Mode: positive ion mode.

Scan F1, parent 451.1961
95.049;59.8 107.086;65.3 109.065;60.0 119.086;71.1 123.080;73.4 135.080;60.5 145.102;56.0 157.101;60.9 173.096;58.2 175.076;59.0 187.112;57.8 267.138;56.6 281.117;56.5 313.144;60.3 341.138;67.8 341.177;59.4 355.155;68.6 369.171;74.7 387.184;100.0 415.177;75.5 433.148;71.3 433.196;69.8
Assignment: Ion C23H31O9+, likely [M+H]+ of C23H30O9; structure open. Confidence 0.77. Eluted at 340 s.

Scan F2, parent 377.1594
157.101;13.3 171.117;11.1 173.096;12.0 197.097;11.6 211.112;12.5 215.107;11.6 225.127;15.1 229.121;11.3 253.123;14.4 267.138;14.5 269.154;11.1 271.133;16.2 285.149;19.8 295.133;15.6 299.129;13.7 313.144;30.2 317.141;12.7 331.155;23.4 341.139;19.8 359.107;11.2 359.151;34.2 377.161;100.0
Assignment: Neutral losses: 2 H2O to 341.139, CH2O2 to 331.155, CH2O2 + H2O to 313.144, C6H12O6 to 197.097. Ion C20H25O7+, likely [M+H]+ of C20H24O7; structure open. Confidence 0.74. Eluted at 311 s.
Structure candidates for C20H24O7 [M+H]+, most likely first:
Ailanthone, C=C1C(O)C2(O)OCC34C(CC5C(C)=CC(=O)C(O)C5(C)C23)OC(=O)CC14 (6%)
CC1C(=O)OC2CC34C5CC(C(C)(C)C)C36CC(=O)OC6OC4(C(=O)O5)C21 (5%)
Shinjudilactone, CC1=CC(=O)C(O)C2(C)C1CC1OC(=O)CC3C(C)C4(O)C(=O)OCC13C42 (5%)
none of these (84%)

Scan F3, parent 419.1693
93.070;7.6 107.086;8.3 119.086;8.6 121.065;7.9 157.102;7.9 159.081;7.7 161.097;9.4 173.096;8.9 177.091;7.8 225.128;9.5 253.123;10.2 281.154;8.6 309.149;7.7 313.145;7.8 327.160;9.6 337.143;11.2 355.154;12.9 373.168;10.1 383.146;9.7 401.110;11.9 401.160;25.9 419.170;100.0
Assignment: Neutral losses: H2O to 401.160, CH2O2 + H2O to 355.154. Composition C22H27O8+; not identified further. This scan alone may not settle the call. Confidence 0.90. Eluted at 328 s.

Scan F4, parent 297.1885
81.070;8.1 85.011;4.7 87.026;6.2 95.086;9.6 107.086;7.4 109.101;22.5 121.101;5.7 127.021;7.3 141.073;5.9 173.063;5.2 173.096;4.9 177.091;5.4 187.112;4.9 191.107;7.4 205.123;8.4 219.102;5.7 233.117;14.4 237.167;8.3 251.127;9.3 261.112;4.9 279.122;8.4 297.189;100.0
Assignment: Neutral losses: C2H4O2 to 237.167. Low-mass fragments fit 121.101 C9H13+, 109.101 C8H13+, 107.086 C8H11+, 95.086 C7H11+, 81.070 C6H9+. No confident formula. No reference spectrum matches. Eluted at 321 s.

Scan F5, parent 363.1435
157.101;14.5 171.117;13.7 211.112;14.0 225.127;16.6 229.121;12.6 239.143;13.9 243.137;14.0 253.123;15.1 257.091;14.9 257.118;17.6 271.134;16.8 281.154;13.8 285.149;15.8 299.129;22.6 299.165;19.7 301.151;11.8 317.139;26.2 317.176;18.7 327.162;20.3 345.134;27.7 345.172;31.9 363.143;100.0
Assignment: Neutral losses: CH2O2 + H2O to 299.129. Ion C19H23O7+, likely [M+H]+ of C19H22O7; structure open. Confidence 0.76. Eluted at 327 s.
Structure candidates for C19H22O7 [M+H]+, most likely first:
Nagilactone C, CC(C)c1oc(=O)cc2c1C(O)C1OC(=O)C3(C)C(O)C4OC4C2(C)C13 (20%)
none of these (80%)

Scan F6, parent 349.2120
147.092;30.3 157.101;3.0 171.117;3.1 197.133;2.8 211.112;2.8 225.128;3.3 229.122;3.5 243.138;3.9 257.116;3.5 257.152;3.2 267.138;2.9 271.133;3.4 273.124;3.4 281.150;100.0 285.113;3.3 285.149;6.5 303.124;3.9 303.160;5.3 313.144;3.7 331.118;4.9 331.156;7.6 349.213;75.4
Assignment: Neutral losses: C5H8 to 281.150. Best ion formula, uncertain: C19H29N2O4+. Confidence 0.58. Eluted at 319 s.

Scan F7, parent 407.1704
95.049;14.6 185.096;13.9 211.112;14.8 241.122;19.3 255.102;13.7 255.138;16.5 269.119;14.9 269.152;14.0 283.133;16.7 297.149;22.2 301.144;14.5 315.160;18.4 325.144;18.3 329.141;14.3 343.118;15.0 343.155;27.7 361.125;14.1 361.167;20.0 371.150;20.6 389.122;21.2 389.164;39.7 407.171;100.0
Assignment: Neutral losses: 2 H2O to 371.150, CH2O2 + H2O to 343.155. Ion C21H27O8+, likely [M+H]+ of C21H26O8; structure open. Confidence 0.85. Eluted at 307 s.

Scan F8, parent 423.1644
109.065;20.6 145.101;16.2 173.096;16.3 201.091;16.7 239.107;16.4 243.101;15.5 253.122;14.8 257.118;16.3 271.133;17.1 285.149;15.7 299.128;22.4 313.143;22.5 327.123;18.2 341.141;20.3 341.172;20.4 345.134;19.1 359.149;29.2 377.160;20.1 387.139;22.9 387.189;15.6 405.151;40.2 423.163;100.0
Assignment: Neutral losses: CH2O2 to 377.160, CH2O2 + H2O to 359.149, C6H12O6 to 243.101. Ion C21H27O9+, likely [M+H]+ of C21H26O9; structure open. Confidence 0.92. Eluted at 329 s.

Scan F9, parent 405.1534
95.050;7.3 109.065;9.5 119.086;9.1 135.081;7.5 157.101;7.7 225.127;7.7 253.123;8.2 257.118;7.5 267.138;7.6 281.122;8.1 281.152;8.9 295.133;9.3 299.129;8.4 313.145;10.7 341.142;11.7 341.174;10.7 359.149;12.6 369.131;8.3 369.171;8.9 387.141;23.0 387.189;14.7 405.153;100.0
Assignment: Probably not a sample metabolite as such: calcium adduct ion, CaC15H29N2O8+. Confidence 0.69. Eluted at 331 s.

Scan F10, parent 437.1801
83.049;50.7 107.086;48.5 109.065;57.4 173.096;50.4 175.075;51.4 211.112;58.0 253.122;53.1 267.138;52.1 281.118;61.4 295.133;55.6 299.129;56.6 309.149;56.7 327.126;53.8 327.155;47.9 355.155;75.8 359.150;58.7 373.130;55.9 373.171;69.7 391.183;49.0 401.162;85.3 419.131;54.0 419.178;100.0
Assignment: Ion C22H29O9+, likely [M+H]+ of C22H28O9; structure open. Confidence 0.85. Eluted at 312 s.

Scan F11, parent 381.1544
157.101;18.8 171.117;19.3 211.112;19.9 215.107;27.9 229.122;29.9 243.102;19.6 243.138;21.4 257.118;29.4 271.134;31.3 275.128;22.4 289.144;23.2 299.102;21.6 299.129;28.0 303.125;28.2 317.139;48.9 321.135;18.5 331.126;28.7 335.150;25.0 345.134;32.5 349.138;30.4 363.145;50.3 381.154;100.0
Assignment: Neutral losses: 2 H2O to 345.134, CH2O2 to 335.150, CH2O2 + H2O to 317.139. Ion C19H25O8+, likely [M+H]+ of C19H24O8; structure open. Confidence 0.95. Eluted at 314 s.

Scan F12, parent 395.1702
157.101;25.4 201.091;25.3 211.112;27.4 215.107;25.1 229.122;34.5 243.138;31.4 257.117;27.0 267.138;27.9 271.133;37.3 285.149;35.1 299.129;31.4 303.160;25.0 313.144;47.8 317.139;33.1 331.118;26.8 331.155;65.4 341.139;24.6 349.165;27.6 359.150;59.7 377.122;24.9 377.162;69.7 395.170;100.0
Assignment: Neutral losses: 2 H2O to 359.150, CH2O2 to 349.165, CH2O2 + H2O to 331.155, C6H12O6 to 215.107. Ion C20H27O8+, likely [M+H]+ of C20H26O8; structure open. Likely class: Prenol lipids. Confidence 0.96. Eluted at 320 s.

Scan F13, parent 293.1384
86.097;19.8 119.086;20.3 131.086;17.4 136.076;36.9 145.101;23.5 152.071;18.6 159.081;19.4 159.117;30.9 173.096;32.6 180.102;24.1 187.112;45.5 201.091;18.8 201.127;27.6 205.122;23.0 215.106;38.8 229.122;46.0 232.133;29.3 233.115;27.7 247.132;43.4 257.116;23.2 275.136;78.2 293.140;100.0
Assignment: Neutral losses: 2 H2O to 257.116, CH2O2 + H2O to 229.122, C6H10O5 to 131.086. Low-mass fragments fit 159.117 C12H15+, 136.076 C8H10NO+, 131.086 C10H11+, 119.086 C9H11+, 86.097 C5H12N+. No confident formula. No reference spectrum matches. Eluted at 324 s.

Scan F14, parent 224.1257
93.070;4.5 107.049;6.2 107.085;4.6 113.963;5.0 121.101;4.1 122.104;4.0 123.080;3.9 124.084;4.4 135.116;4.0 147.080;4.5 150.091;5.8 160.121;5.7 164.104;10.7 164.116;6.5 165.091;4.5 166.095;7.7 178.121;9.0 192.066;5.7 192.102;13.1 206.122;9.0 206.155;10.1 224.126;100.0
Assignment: Neutral losses: CH2O2 to 178.121, C2H4O2 to 164.104. Composition C10H19NNaO3+; not identified further. Another ion of the same compound would help confirm this. Eluted at 340 s.

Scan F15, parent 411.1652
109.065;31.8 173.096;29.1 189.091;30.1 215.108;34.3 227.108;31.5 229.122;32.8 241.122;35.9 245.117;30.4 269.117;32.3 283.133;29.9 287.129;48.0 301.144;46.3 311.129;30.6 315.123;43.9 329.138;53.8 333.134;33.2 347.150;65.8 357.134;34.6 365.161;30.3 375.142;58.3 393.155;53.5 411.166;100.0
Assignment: Neutral losses: H2O to 393.155, 3 H2O to 357.134, CH2O2 + H2O to 347.150. Likely Bruceine D, CC1=CC(=O)C(O)C2(C)C1CC1OC(=O)C(O)C3(O)C4(C)OCC13C2C(O)C4O or a close isomer (C20H26O9, [M+H]+). Confidence 0.70. Eluted at 309 s.

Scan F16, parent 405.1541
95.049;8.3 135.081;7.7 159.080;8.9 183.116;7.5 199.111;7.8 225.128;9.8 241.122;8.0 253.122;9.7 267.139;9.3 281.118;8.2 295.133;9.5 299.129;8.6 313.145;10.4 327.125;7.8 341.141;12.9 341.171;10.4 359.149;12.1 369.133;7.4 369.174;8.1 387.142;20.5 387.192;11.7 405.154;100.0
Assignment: Probably not a sample metabolite as such: calcium adduct ion, CaC15H29N2O8+. Confidence 0.69. Eluted at 310 s.

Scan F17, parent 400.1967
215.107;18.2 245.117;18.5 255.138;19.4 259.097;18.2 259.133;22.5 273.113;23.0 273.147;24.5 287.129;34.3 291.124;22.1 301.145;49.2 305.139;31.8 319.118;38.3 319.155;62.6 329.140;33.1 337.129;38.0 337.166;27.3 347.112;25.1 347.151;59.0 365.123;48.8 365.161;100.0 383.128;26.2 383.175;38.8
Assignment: Ion C19H30NO8+, likely [M+NH4]+ of C19H26O8; structure open. Confidence 0.98. Eluted at 316 s.

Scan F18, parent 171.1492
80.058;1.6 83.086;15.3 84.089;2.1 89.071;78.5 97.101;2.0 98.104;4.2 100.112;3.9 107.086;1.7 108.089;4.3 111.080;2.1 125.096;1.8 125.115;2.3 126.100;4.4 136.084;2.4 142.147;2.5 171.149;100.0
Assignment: Ion C9H19N2O+, likely [M+H]+ of C9H18N2O; structure open. Confidence 0.90. Eluted at 336 s.
Structure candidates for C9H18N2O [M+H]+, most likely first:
2-amino-N-cyclohexylpropanamide, CC(N)C(=O)NC1CCCCC1 (8%)
2-(methylamino)-N-(1-methylcyclopentyl)acetamide, CNCC(=O)NC1(C)CCCC1 (4%)
1-Cyclohexyl-3-ethylurea, CCNC(=O)NC1CCCCC1 (4%)
none of these (84%)

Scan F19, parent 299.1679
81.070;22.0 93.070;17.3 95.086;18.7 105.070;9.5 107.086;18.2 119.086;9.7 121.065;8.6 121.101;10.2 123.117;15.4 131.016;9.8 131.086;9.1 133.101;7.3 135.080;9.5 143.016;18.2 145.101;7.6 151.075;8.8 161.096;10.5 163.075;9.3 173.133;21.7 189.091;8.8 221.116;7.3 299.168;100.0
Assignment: Best ion formula, uncertain: C16H27O3S+. This scan alone may not settle the call. Confidence 0.74. Eluted at 309 s.

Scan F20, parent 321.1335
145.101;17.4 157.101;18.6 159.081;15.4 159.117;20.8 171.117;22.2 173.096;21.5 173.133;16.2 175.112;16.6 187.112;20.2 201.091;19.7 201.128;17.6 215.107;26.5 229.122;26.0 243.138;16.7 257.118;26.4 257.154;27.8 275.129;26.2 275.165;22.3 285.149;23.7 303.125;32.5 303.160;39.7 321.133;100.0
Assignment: Neutral losses: CH2O2 to 275.129, CH2O2 + H2O to 257.118, C6H10O5 to 159.081. Ion C17H21O6+, likely [M+H]+ of C17H20O6; structure open. Confidence 0.88. Eluted at 316 s.

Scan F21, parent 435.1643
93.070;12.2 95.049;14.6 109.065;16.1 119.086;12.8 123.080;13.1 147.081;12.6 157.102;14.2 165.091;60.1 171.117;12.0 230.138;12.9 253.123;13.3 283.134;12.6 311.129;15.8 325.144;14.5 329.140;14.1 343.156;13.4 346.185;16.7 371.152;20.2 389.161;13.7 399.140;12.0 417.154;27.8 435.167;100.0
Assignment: Neutral losses: H2O to 417.154. Best ion formula, uncertain: C22H27O9+. Confidence 0.54. Eluted at 305 s.

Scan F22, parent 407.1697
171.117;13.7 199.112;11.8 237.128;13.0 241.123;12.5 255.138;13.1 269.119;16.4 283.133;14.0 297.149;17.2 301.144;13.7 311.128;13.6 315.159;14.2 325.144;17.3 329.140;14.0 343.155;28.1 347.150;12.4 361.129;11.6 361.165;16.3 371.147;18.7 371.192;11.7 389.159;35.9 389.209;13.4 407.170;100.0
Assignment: Neutral losses: H2O to 389.159, CH2O2 to 361.165, C2H4O2 to 347.150, CH2O2 + H2O to 343.155. Ion C21H27O8+, likely [M+H]+ of C21H26O8; structure open. Confidence 0.84. Eluted at 338 s.

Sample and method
Source given for the study: environmental samples
Acquired on: Q Exactive
Sample: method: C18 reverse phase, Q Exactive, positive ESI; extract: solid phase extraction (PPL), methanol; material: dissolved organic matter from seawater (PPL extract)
Study: Lab ETNP 2017 and 2018
MassIVE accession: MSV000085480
